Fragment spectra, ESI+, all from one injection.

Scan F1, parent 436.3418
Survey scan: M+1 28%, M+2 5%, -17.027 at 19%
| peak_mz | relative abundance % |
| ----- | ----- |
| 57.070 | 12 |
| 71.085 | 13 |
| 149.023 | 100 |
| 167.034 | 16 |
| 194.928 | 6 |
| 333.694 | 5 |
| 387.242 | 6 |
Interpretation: Ion C26H46NO4+, likely [M+NH4]+ of C26H42O4; structure open. Class: Benzene and substituted derivatives. Estimated probability 0.92. Retention 7.2 min. CE 30.
Structure candidates for C26H42O4 [M+NH4]+, most likely first: 0.11 Dinonyl phthalate, CCCCCCCCCOC(=O)c1ccccc1C(=O)OCCCCCCCCC | 0.05 Octyl decyl phthalate, CCCCCCCCCCOC(=O)c1ccccc1C(=O)OCCCCCCCC | 0.04 1-O-heptyl 2-O-undecyl benzene-1,2-dicarboxylate, CCCCCCCCCCCOC(=O)c1ccccc1C(=O)OCCCCCCC | 0.03 bis(2-ethylheptyl) benzene-1,2-dicarboxylate, CCCCCC(CC)COC(=O)c1ccccc1C(=O)OCC(CC)CCCCC | 0.77 other

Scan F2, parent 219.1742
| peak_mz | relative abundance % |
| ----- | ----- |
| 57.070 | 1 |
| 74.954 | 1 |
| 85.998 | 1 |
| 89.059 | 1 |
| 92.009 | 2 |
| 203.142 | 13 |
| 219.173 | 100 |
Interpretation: Ion C15H23O+, likely [M+H]+ of C15H22O; structure open. Estimated probability 0.74. Retention 7.5 min. CE 30.
Structure candidates, most likely first: 0.18 3,5-Di-tert-butyl-4-hydroxybenzyl alcohol, CC(C)(C)c1cc(CO)cc(C(C)(C)C)c1O as [M+H-H2O]+ | 0.04 3,5-Di-tert-butylbenzaldehyde, CC(C)(C)c1cc(C=O)cc(C(C)(C)C)c1 as [M+H]+ | 0.03 1-tert-butyl-5-methoxy-2-methyl-3-prop-1-en-2-ylbenzene, C=C(C)c1cc(OC)cc(C(C)(C)C)c1C as [M+H]+ | 0.75 other

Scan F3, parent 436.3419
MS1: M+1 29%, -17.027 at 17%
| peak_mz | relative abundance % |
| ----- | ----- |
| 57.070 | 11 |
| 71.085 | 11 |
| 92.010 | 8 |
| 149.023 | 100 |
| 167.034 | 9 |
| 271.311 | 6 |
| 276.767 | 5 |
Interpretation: Ion C26H46NO4+, likely [M+NH4]+ of C26H42O4; structure open. Estimated probability 0.91. Retention 7.8 min. CE 30.
Structure candidates for C26H42O4 [M+NH4]+, most likely first: 0.11 Dinonyl phthalate, CCCCCCCCCOC(=O)c1ccccc1C(=O)OCCCCCCCCC | 0.05 Octyl decyl phthalate, CCCCCCCCCCOC(=O)c1ccccc1C(=O)OCCCCCCCC | 0.04 1-O-heptyl 2-O-undecyl benzene-1,2-dicarboxylate, CCCCCCCCCCCOC(=O)c1ccccc1C(=O)OCCCCCCC | 0.03 bis(2-ethylheptyl) benzene-1,2-dicarboxylate, CCCCCC(CC)COC(=O)c1ccccc1C(=O)OCC(CC)CCCCC | 0.77 other

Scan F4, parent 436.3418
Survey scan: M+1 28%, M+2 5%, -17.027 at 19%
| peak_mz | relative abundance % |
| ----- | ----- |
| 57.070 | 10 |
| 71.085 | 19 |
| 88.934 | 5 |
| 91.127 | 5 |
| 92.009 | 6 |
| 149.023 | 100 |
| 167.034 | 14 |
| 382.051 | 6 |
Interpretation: Ion C26H46NO4+, likely [M+NH4]+ of C26H42O4; structure open. Class: Benzene and substituted derivatives. Estimated probability 0.92. Retention 7.1 min. CE 30.
Structure candidates for C26H42O4 [M+NH4]+, most likely first: 0.11 Dinonyl phthalate, CCCCCCCCCOC(=O)c1ccccc1C(=O)OCCCCCCCCC | 0.05 Octyl decyl phthalate, CCCCCCCCCCOC(=O)c1ccccc1C(=O)OCCCCCCCC | 0.04 1-O-heptyl 2-O-undecyl benzene-1,2-dicarboxylate, CCCCCCCCCCCOC(=O)c1ccccc1C(=O)OCCCCCCC | 0.03 bis(2-ethylheptyl) benzene-1,2-dicarboxylate, CCCCCC(CC)COC(=O)c1ccccc1C(=O)OCC(CC)CCCCC | 0.77 other

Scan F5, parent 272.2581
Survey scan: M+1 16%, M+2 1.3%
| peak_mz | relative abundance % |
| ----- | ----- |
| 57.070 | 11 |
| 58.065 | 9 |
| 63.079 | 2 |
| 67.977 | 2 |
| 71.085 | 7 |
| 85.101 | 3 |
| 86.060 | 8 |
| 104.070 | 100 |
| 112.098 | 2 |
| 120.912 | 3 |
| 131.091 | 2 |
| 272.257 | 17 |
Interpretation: [M+H]+ of C16H33NO2; probably 2-(Dodecyldimethylammonio)acetate, CCCCCCCCCCCC[N+](C)(C)CC(=O)[O-] or a near isomer. Estimated probability 0.81. Retention 7.7 min. CE 30.
Structure candidates for C16H33NO2 [M+H]+, most likely first: 0.81 2-(Dodecyldimethylammonio)acetate, CCCCCCCCCCCC[N+](C)(C)CC(=O)[O-] | 0.19 other

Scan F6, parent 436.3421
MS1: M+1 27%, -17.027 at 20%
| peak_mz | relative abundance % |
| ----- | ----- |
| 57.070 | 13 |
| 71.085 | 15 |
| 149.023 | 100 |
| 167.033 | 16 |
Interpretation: Ion C26H46NO4+, likely [M+NH4]+ of C26H42O4; structure open. Class: Benzene and substituted derivatives. Estimated probability 0.93. Retention 7.6 min. CE 30.
Structure candidates for C26H42O4 [M+NH4]+, most likely first: 0.11 Dinonyl phthalate, CCCCCCCCCOC(=O)c1ccccc1C(=O)OCCCCCCCCC | 0.05 Octyl decyl phthalate, CCCCCCCCCCOC(=O)c1ccccc1C(=O)OCCCCCCCC | 0.04 1-O-heptyl 2-O-undecyl benzene-1,2-dicarboxylate, CCCCCCCCCCCOC(=O)c1ccccc1C(=O)OCCCCCCC | 0.03 bis(2-ethylheptyl) benzene-1,2-dicarboxylate, CCCCCC(CC)COC(=O)c1ccccc1C(=O)OCC(CC)CCCCC | 0.77 other

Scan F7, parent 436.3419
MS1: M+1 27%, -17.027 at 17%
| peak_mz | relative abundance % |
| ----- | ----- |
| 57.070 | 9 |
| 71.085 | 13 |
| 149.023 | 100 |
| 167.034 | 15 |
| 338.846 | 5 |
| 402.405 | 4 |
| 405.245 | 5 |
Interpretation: Ion C26H46NO4+, likely [M+NH4]+ of C26H42O4; structure open. Estimated probability 0.92. Retention 7.7 min. CE 30.
Structure candidates for C26H42O4 [M+NH4]+, most likely first: 0.11 Dinonyl phthalate, CCCCCCCCCOC(=O)c1ccccc1C(=O)OCCCCCCCCC | 0.05 Octyl decyl phthalate, CCCCCCCCCCOC(=O)c1ccccc1C(=O)OCCCCCCCC | 0.04 1-O-heptyl 2-O-undecyl benzene-1,2-dicarboxylate, CCCCCCCCCCCOC(=O)c1ccccc1C(=O)OCCCCCCC | 0.03 bis(2-ethylheptyl) benzene-1,2-dicarboxylate, CCCCCC(CC)COC(=O)c1ccccc1C(=O)OCC(CC)CCCCC | 0.77 other

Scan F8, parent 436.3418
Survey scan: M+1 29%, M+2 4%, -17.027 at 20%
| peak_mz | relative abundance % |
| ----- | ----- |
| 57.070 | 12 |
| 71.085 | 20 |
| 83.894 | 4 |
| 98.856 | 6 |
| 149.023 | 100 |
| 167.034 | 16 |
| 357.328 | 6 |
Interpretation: Ion C26H46NO4+, likely [M+NH4]+ of C26H42O4; structure open. Estimated probability 0.92. Retention 7.0 min. CE 30.
Structure candidates for C26H42O4 [M+NH4]+, most likely first: 0.11 Dinonyl phthalate, CCCCCCCCCOC(=O)c1ccccc1C(=O)OCCCCCCCCC | 0.05 Octyl decyl phthalate, CCCCCCCCCCOC(=O)c1ccccc1C(=O)OCCCCCCCC | 0.04 1-O-heptyl 2-O-undecyl benzene-1,2-dicarboxylate, CCCCCCCCCCCOC(=O)c1ccccc1C(=O)OCCCCCCC | 0.03 bis(2-ethylheptyl) benzene-1,2-dicarboxylate, CCCCCC(CC)COC(=O)c1ccccc1C(=O)OCC(CC)CCCCC | 0.77 other

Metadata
Species: Mus musculus
Mass spectrometer: Thermo Q Exactive Orbitrap
Sample: genotype: wild type; dose: 100 uM; material: differentiated adipocytes (cultured cells); time: 96 h; strain: 3T3-L1; treatment: odd-chain fatty acid mix (FA 15:0, FA 17:0)
Dataset: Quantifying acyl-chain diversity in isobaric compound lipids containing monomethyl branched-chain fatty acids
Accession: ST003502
